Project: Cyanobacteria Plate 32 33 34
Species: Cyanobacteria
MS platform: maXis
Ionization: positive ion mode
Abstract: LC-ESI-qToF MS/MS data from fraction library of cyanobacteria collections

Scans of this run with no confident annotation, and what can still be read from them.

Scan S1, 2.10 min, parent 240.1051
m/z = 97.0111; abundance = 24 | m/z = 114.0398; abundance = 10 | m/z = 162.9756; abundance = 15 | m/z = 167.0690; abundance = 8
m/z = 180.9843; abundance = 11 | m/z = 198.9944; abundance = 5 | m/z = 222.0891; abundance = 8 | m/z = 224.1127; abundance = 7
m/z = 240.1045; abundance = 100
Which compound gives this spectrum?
Ion formula C12H18NO2S+; adduct and structure open. A better scan would help confirm this.

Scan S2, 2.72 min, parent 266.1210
m/z = 97.0108; abundance = 4; assignment = C5H5S+ loss of C9H15NO2 | m/z = 99.0248; abundance = 3 | m/z = 105.0700; abundance = 5; assignment = C8H9+ loss of C6H11NO2S | m/z = 109.0643; abundance = 3; assignment = C7H9O+ loss of C7H11NOS
m/z = 123.0248; abundance = 4 | m/z = 132.0814; abundance = 3; assignment = C9H10N+ loss of C5H10O2S | m/z = 139.0559; abundance = 3 | m/z = 140.0512; abundance = 2
m/z = 151.0729; abundance = 3 | m/z = 152.0542; abundance = 8 | m/z = 154.0443; abundance = 3; assignment = C8H10OS+• | m/z = 166.0675; abundance = 5
m/z = 167.0526; abundance = 5; assignment = C9H11OS+ loss of C5H9NO | m/z = 181.0869; abundance = 3 | m/z = 186.1197; abundance = 2 | m/z = 204.0834; abundance = 3; assignment = C12H14NS+ loss of C2H6O2
m/z = 248.1101; abundance = 13; assignment = C14H18NOS+ loss of H2O | m/z = 249.1133; abundance = 4 | m/z = 250.0904; abundance = 3; assignment = C13H16NO2S+ loss of CH4 | m/z = 250.1286; abundance = 3
m/z = 264.1085; abundance = 2 | m/z = 266.1202; abundance = 100; assignment = C14H20NO2S+ precursor
Which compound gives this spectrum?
C14H20NO2S+; most likely C14H19NO2S as [M+H]+. No structure assigned.

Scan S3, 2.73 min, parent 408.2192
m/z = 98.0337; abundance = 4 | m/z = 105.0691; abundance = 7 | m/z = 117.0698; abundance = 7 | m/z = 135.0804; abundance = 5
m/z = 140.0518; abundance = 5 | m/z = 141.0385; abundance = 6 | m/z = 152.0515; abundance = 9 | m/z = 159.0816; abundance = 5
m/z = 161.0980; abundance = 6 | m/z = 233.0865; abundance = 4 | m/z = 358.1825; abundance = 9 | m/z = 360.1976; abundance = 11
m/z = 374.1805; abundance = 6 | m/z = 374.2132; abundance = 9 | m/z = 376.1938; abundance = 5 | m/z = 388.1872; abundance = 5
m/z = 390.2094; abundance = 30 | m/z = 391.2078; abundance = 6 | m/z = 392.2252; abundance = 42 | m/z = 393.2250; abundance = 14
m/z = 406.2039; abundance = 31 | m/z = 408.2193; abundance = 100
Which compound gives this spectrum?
Tentative composition C22H34NO4S+. Another ion of the same compound would help confirm this.

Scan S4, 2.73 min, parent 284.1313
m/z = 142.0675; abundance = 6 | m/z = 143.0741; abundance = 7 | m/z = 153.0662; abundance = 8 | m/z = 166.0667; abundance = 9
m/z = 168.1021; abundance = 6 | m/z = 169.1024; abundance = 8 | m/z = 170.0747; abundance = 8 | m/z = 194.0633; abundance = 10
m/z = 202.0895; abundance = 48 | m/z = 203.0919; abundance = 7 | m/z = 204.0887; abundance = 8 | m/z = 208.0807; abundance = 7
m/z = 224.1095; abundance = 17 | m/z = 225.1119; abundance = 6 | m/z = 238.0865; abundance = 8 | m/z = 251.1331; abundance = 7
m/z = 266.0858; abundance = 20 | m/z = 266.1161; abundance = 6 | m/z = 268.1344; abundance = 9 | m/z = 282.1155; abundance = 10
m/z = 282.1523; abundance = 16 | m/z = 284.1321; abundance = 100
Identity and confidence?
Tentative composition C14H22NO3S+. Another ion of the same compound would help confirm this.

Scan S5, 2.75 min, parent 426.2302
m/z = 97.0112; abundance = 9; assignment = C5H5S+ | m/z = 105.0707; abundance = 6; assignment = C8H9+ | m/z = 107.0747; abundance = 6 | m/z = 129.0734; abundance = 5; assignment = C7H13S+
m/z = 140.0525; abundance = 27; assignment = C7H10NS+ | m/z = 154.0789; abundance = 4 | m/z = 166.0682; abundance = 7 | m/z = 194.0976; abundance = 6
m/z = 195.1031; abundance = 5 | m/z = 224.1090; abundance = 14; assignment = C12H18NOS+ | m/z = 257.1472; abundance = 5 | m/z = 306.1499; abundance = 5
m/z = 372.2060; abundance = 5 | m/z = 376.1938; abundance = 15; assignment = C21H30NO3S+ loss of CH6O2 | m/z = 390.2098; abundance = 13; assignment = C22H32NO3S+ loss of 2 H2O | m/z = 406.2021; abundance = 13
m/z = 407.2131; abundance = 5; assignment = C22H33NO4S+• | m/z = 408.2191; abundance = 46; assignment = C22H34NO4S+ loss of H2O | m/z = 409.2238; abundance = 15 | m/z = 410.2214; abundance = 13
m/z = 424.2140; abundance = 50 | m/z = 426.2305; abundance = 100; assignment = C22H36NO5S+ precursor
Which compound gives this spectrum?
Tentative composition C22H36NO5S+. A better scan would help confirm this.

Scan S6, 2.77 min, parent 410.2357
m/z = 99.0278; abundance = 5 | m/z = 131.0839; abundance = 5 | m/z = 140.0537; abundance = 10; assignment = C7H10NS+ | m/z = 152.0541; abundance = 6
m/z = 185.1090; abundance = 4 | m/z = 192.0874; abundance = 6 | m/z = 194.0978; abundance = 5 | m/z = 210.0939; abundance = 9; assignment = C11H16NOS+
m/z = 224.1102; abundance = 10; assignment = C12H18NOS+ loss of C10H18O3 | m/z = 247.0857; abundance = 4 | m/z = 264.1413; abundance = 12; assignment = C15H22NOS+ loss of C7H14O3 | m/z = 290.1538; abundance = 4
m/z = 342.1842; abundance = 5 | m/z = 360.1974; abundance = 8; assignment = C21H30NO2S+ loss of CH6O2 | m/z = 374.2144; abundance = 24; assignment = C22H32NO2S+ loss of 2 H2O | m/z = 375.2180; abundance = 7
m/z = 390.2091; abundance = 5 | m/z = 392.2246; abundance = 89; assignment = C22H34NO3S+ loss of H2O | m/z = 393.2283; abundance = 17 | m/z = 394.2253; abundance = 8
m/z = 408.2177; abundance = 44 | m/z = 410.2357; abundance = 100; assignment = C22H36NO4S+ precursor
Which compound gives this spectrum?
Tentative composition C22H36NO4S+.

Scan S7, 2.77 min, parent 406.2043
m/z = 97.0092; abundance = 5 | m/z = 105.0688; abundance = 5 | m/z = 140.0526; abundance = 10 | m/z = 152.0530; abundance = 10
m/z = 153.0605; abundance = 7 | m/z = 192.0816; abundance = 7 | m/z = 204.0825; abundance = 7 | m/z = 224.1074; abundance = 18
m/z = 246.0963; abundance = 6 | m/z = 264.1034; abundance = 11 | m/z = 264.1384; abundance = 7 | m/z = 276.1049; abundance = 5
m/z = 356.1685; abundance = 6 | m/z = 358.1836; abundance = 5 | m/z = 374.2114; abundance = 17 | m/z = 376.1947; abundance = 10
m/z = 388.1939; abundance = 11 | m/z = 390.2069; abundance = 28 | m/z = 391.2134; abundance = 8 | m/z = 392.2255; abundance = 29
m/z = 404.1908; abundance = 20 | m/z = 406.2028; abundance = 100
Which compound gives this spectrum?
Precursor loses H2O to 388.1939, CH2O to 376.1947.

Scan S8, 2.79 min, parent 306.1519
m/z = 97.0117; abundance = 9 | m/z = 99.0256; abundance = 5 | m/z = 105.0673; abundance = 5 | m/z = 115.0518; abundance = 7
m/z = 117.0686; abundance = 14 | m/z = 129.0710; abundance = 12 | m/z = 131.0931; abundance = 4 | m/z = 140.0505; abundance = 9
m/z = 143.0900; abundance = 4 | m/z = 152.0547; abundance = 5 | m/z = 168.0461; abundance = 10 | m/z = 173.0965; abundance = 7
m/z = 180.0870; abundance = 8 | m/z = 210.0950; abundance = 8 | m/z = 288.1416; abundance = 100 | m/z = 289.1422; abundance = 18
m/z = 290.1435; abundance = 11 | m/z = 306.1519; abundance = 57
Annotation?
Ranked ion formulas (unconfirmed): C17H24NO2S+, score 0.34. Precursor loses H2O to 288.1416. Small ions: 140.0505 C10H6N+.

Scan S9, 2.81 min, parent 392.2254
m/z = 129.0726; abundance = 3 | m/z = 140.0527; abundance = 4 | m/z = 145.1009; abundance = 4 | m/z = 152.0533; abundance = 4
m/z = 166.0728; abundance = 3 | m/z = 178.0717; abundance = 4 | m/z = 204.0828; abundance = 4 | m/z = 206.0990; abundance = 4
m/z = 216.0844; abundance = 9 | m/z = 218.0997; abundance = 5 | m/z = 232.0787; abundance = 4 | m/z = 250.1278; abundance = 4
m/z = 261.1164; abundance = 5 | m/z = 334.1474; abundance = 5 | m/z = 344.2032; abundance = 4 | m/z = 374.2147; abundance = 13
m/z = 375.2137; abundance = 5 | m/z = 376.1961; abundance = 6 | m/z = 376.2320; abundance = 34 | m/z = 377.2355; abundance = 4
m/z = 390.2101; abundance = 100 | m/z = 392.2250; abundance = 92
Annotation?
Tentative composition C22H34NO3S+. Another ion of the same compound would help confirm this.

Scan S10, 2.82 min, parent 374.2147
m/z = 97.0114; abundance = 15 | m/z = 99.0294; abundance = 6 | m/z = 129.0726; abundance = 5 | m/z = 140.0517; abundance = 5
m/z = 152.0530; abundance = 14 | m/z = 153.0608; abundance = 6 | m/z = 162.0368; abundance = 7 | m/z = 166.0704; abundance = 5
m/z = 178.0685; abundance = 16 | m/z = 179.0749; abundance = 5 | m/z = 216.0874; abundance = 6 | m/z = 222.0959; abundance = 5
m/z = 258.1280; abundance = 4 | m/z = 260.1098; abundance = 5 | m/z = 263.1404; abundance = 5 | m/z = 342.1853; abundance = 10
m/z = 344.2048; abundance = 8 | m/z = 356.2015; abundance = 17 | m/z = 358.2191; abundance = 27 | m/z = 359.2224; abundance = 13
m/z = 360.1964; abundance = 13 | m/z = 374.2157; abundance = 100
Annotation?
Tentative composition C22H32NO2S+. Possibly formed in the source.

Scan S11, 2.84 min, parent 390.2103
m/z = 140.0529; abundance = 3; assignment = C7H10NS+ | m/z = 149.0229; abundance = 1; assignment = C8H5O3+ | m/z = 152.0523; abundance = 2 | m/z = 178.0684; abundance = 2; assignment = C10H12NS+
m/z = 180.0853; abundance = 1; assignment = C10H14NS+ | m/z = 190.0676; abundance = 1; assignment = C11H12NS+ | m/z = 206.0253; abundance = 3 | m/z = 216.0842; abundance = 6; assignment = C13H14NS+ loss of C9H18O3
m/z = 217.0872; abundance = 2 | m/z = 218.0972; abundance = 1 | m/z = 220.0784; abundance = 1; assignment = C12H14NOS+ loss of C10H18O2 | m/z = 222.0968; abundance = 1
m/z = 230.1023; abundance = 1 | m/z = 232.1149; abundance = 2; assignment = C14H18NS+ loss of C8H14O3 | m/z = 234.0951; abundance = 2; assignment = C13H16NOS+ loss of C9H16O2 | m/z = 248.1077; abundance = 1
m/z = 262.1249; abundance = 2; assignment = C15H20NOS+ loss of C7H12O2 | m/z = 340.1736; abundance = 1; assignment = C21H26NOS+ loss of CH6O2 | m/z = 374.2145; abundance = 3 | m/z = 376.2307; abundance = 6
m/z = 388.1945; abundance = 2 | m/z = 390.2103; abundance = 100; assignment = C22H32NO3S+ precursor
Best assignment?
Tentative composition C22H32NO3S+. A better scan would help confirm this.

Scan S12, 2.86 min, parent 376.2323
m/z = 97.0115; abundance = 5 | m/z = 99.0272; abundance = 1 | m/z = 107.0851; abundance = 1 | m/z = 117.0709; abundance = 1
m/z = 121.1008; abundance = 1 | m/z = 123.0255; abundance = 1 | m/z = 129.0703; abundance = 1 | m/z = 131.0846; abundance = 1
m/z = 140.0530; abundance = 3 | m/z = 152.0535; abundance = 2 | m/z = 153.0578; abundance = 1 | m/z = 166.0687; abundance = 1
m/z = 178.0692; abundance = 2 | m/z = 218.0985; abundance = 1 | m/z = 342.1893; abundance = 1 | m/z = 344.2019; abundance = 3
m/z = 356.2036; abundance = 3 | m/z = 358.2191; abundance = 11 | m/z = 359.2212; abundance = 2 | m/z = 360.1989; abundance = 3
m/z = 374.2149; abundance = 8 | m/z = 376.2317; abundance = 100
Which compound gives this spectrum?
Ranked ion formulas (unconfirmed): C22H34NO2S+, score 0.64. If C22H34NO2S+: fragments: 360.1989 C21H30NO2S+, 358.2191 C22H32NOS+, 344.2019 C21H30NOS+, 342.1893 C21H28NOS+, 218.0985 C13H16NS+, 178.0692 C10H12NS+, 140.0530 C7H10NS+, 131.0846 C10H11+, 129.0703 C10H9+, 123.0255 C7H7S+, 121.1008 C9H13+, 117.0709 C9H9+, 107.0851 C8H11+, 99.0272 C5H7S+, 97.0115 C5H5S+.

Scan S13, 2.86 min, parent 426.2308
m/z = 140.0527; abundance = 37; assignment = C7H10NS+ | m/z = 152.0524; abundance = 27 | m/z = 154.0677; abundance = 17; assignment = C8H12NS+ | m/z = 166.0682; abundance = 16
m/z = 194.0633; abundance = 17; assignment = C10H12NOS+ | m/z = 208.0782; abundance = 20; assignment = C11H14NOS+ | m/z = 224.1115; abundance = 14; assignment = C12H18NOS+ | m/z = 236.0738; abundance = 11; assignment = C12H14NO2S+ loss of C10H22O3
m/z = 252.1056; abundance = 20; assignment = C13H18NO2S+ loss of C9H18O3 | m/z = 340.1720; abundance = 31; assignment = C21H26NOS+ loss of CH10O4 | m/z = 358.1830; abundance = 26; assignment = C21H28NO2S+ loss of CH8O3 | m/z = 372.1981; abundance = 16; assignment = C22H30NO2S+ loss of 3 H2O
m/z = 374.2143; abundance = 30 | m/z = 390.2095; abundance = 72; assignment = C22H32NO3S+ loss of 2 H2O | m/z = 391.2132; abundance = 22 | m/z = 392.2223; abundance = 17
m/z = 406.2033; abundance = 27 | m/z = 406.2419; abundance = 19 | m/z = 408.2205; abundance = 80; assignment = C22H34NO4S+ loss of H2O | m/z = 409.2217; abundance = 19
m/z = 424.2154; abundance = 100 | m/z = 426.2300; abundance = 58; assignment = C22H36NO5S+ precursor
What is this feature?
Tentative composition C22H36NO5S+. A better scan would help confirm this.

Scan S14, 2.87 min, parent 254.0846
m/z = 152.0520; abundance = 5 | m/z = 153.0603; abundance = 10; assignment = C8H11NS+• | m/z = 154.0681; abundance = 14; assignment = C8H12NS+ loss of C4H4O3 | m/z = 180.0841; abundance = 9; assignment = C10H14NS+ loss of C2H2O3
m/z = 182.0630; abundance = 4 | m/z = 194.0621; abundance = 4 | m/z = 208.0794; abundance = 100; assignment = C11H14NOS+ loss of CH2O2 | m/z = 209.0819; abundance = 9
m/z = 210.0767; abundance = 4 | m/z = 236.0739; abundance = 21; assignment = C12H14NO2S+ loss of H2O | m/z = 237.0759; abundance = 5 | m/z = 238.0877; abundance = 5
m/z = 254.0851; abundance = 39; assignment = C12H16NO3S+ precursor
Which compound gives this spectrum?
C12H16NO3S+; most likely C12H15NO3S as [M+H]+. No structure assigned.

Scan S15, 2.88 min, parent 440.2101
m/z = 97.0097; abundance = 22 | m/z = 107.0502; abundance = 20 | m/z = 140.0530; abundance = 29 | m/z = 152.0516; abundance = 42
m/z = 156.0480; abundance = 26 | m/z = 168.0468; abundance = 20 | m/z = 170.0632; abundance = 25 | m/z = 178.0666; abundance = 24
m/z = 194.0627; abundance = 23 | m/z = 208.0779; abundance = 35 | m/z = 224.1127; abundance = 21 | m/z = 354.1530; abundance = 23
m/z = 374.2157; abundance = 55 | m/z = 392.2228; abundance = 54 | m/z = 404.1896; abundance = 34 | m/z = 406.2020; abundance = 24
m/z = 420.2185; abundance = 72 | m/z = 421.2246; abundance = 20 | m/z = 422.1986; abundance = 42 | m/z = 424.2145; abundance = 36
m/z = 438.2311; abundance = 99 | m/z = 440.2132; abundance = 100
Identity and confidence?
Precursor loses H2O to 422.1986, 2 H2O to 404.1896.

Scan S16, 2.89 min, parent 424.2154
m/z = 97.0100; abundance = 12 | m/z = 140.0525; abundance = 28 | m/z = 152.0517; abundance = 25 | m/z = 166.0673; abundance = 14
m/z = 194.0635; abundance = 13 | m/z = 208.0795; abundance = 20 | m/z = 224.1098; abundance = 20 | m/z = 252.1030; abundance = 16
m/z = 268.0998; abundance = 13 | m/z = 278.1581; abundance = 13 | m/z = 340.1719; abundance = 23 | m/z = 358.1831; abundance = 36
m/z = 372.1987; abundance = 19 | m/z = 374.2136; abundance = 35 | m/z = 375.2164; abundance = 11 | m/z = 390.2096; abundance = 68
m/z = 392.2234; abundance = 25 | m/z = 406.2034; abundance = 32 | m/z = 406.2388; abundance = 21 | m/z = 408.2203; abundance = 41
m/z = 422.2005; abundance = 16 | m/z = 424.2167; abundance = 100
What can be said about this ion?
Ranked ion formulas (unconfirmed): C22H34NO5S+, score 0.79. The first would be C22H33NO5S as [M+H]+. If C22H34NO5S+: assigned ions: 406.2034 C22H32NO4S+, 358.1831 C21H28NO2S+, 340.1719 C21H26NOS+, 278.1581 C16H24NOS+, 268.0998 C13H18NO3S+, 224.1098 C12H18NOS+, 208.0795 C11H14NOS+, 194.0635 C10H12NOS+, 140.0525 C7H10NS+, 97.0100 C5H5S+. Precursor loses H2O to 406.2034, C6H10O4 to 278.1581.

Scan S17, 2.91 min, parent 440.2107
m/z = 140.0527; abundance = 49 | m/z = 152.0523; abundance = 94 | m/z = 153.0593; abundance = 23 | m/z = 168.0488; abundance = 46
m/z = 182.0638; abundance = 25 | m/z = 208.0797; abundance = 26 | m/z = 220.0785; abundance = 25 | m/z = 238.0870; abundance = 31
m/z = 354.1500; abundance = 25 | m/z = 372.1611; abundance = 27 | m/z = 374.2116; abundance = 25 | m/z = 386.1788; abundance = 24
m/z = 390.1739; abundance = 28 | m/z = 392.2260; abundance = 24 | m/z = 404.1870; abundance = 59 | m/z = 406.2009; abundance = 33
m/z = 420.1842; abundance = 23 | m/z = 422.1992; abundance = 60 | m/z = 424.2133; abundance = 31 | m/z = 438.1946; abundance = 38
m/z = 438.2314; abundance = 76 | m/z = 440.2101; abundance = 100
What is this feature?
Precursor loses H2O to 422.1992, 2 H2O to 404.1870, 3 H2O to 386.1788.

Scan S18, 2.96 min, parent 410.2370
m/z = 97.0105; abundance = 4; assignment = C5H5S+ | m/z = 138.0370; abundance = 7; assignment = C7H8NS+ | m/z = 140.0530; abundance = 7; assignment = C7H10NS+ | m/z = 152.0522; abundance = 5
m/z = 153.0604; abundance = 6; assignment = C8H11NS+• | m/z = 166.0688; abundance = 23 | m/z = 180.0836; abundance = 7; assignment = C10H14NS+ | m/z = 224.1101; abundance = 5; assignment = C12H18NOS+ loss of C10H18O3
m/z = 250.1257; abundance = 10; assignment = C14H20NOS+ loss of C8H16O3 | m/z = 262.1260; abundance = 30; assignment = C15H20NOS+ loss of C7H16O3 | m/z = 263.1311; abundance = 6 | m/z = 280.1368; abundance = 33; assignment = C15H22NO2S+ loss of C7H14O2
m/z = 281.1391; abundance = 4 | m/z = 358.2199; abundance = 7 | m/z = 360.1992; abundance = 5; assignment = C21H30NO2S+ loss of CH6O2 | m/z = 374.2150; abundance = 9; assignment = C22H32NO2S+ loss of 2 H2O
m/z = 376.2295; abundance = 7 | m/z = 390.2102; abundance = 5 | m/z = 392.2259; abundance = 49; assignment = C22H34NO3S+ loss of H2O | m/z = 393.2282; abundance = 9
m/z = 408.2194; abundance = 21 | m/z = 410.2371; abundance = 100; assignment = C22H36NO4S+ precursor
Annotation?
Tentative composition C22H36NO4S+. A better scan would help confirm this.

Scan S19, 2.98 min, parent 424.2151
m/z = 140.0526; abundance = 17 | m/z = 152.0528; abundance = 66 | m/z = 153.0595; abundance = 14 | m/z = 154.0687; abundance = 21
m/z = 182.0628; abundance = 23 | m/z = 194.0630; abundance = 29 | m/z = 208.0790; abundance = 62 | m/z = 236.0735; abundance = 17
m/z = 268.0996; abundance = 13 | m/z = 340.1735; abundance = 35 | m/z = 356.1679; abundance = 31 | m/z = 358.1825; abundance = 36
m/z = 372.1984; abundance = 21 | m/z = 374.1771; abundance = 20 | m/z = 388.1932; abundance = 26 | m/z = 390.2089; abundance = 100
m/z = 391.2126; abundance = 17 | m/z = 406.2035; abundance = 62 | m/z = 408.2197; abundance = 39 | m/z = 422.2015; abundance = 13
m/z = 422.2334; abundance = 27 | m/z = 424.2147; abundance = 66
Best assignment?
Ranked ion formulas (unconfirmed): C22H34NO5S+, score 0.84. The first would be C22H33NO5S as [M+H]+. If C22H34NO5S+: fragments: 406.2035 C22H32NO4S+, 388.1932 C22H30NO3S+, 374.1771 C21H28NO3S+, 358.1825 C21H28NO2S+, 356.1679 C21H26NO2S+, 340.1735 C21H26NOS+, 268.0996 C13H18NO3S+, 236.0735 C12H14NO2S+, 208.0790 C11H14NOS+, 194.0630 C10H12NOS+, 182.0628 C9H12NOS+, 154.0687 C8H12NS+, 140.0526 C7H10NS+. Precursor loses H2O to 406.2035, 2 H2O to 388.1932.

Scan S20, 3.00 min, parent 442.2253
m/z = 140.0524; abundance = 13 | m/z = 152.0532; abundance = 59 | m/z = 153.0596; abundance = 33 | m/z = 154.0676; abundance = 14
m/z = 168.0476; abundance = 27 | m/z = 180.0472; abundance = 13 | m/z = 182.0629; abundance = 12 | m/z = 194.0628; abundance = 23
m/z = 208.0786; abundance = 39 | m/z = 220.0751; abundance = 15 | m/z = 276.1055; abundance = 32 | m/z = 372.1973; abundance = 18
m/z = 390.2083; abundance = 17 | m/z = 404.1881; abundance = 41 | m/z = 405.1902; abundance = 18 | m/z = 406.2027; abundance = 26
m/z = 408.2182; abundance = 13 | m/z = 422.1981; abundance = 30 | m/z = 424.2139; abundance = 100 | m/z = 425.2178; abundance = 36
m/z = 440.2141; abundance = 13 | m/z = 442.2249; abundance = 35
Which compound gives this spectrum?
Precursor loses H2O to 424.2139, 2 H2O to 406.2027.

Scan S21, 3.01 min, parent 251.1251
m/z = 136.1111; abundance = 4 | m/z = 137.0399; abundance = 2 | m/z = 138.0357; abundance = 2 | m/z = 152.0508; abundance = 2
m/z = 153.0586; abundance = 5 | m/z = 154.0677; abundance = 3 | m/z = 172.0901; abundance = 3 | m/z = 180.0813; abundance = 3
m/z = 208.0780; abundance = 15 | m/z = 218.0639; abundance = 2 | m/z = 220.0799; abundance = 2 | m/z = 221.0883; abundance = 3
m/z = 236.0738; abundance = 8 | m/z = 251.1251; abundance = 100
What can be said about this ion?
Ion formula C12H20NaO4+; adduct and structure open. A better scan would help confirm this.

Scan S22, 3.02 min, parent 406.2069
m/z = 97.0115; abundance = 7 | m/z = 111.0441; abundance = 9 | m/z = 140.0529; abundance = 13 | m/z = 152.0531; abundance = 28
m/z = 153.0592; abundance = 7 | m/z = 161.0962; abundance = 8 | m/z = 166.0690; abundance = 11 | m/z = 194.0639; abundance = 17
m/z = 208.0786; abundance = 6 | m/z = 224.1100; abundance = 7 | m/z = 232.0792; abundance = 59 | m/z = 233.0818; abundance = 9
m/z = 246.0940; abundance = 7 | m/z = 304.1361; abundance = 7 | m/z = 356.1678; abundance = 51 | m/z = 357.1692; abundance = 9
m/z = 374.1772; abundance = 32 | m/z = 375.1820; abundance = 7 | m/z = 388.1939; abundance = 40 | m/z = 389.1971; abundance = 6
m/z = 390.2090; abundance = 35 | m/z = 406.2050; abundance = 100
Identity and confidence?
Ranked ion formulas (unconfirmed): C22H32NO4S+, score 0.29. Precursor loses H2O to 388.1939.
